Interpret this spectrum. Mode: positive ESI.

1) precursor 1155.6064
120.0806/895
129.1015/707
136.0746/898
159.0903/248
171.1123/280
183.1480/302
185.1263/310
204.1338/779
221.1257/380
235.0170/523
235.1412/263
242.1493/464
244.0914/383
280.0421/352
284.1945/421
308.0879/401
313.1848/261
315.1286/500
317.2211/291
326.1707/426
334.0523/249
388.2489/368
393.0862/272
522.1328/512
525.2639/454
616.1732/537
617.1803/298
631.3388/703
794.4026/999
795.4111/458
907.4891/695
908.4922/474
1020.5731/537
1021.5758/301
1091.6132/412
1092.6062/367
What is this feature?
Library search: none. Formula: undetermined. Fragments with one fitting formula: 159.0903 C10H11N2+. Possible markers: 159.0903 (tryptophan immonium). RT 7.2 min.

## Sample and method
Organism: Homo sapiens
Mass spectrometer: maXis
Study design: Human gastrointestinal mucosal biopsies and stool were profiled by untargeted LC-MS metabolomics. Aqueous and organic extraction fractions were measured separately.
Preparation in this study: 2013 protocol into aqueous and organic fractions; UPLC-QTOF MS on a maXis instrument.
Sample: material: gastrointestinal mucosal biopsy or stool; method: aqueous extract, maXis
Title: Human dataset
Keywords: Human, Gastrointestinal tract
Accession: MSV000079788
